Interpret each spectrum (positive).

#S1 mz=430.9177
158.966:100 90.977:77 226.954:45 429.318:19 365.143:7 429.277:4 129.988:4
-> Probably not a sample metabolite as such: salt cluster ion, C6H6O12Na7+. Estimated probability 0.84. Retention 688 s.

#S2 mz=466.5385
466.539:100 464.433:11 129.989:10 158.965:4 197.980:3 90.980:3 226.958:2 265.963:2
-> Reads as inorganic or metal-containing ion. This scan alone may not settle the call. Estimated probability 0.66. Retention 689 s.

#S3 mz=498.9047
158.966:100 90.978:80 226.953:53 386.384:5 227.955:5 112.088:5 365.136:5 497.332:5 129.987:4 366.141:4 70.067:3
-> Probably not a sample metabolite as such: salt cluster ion, C7H3O10F6Na6+. Estimated probability 0.96. Retention 698 s.

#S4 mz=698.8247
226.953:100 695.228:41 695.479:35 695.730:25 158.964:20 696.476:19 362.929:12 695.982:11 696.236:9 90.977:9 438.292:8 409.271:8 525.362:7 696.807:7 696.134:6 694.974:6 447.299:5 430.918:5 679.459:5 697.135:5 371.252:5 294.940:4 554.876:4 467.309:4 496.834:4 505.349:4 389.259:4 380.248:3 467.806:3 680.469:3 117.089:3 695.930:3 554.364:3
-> Reads as inorganic or metal-containing ion. This scan alone may not settle the call. Estimated probability 0.68. Retention 712 s.

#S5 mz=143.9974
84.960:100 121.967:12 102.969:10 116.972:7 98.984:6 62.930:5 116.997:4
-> Reads as inorganic or metal-containing ion. Estimated probability 0.80. Retention 736 s.

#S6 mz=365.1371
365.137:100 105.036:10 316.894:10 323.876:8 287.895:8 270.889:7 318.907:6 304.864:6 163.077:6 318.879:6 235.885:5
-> The ion is C20H22NaO5+. This ion alone may not settle the call. Retention 747 s.

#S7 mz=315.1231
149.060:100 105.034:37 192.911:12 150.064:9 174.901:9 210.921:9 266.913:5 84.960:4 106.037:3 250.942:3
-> Ion C18H19O5+, likely [M+H]+ of C18H18O5; structure open. This scan alone may not settle the call. Estimated probability 0.73. Retention 750 s.
Peak formulas, by exact mass: 149.060 C9H9O2+ | 105.034 C7H5O+
Possible structures for C18H18O5 [M+H]+ (probability): Diethylene glycol dibenzoate, O=C(OCCOCCOC(=O)c1ccccc1)c1ccccc1 (32%) | not listed (68%)

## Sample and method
Organism or sample type: Homo sapiens
MS platform: impact
Sample metadata: method: C18 RP-UHPLC, positive mode, Bruker Maxis Impact; material: Stool
Dataset: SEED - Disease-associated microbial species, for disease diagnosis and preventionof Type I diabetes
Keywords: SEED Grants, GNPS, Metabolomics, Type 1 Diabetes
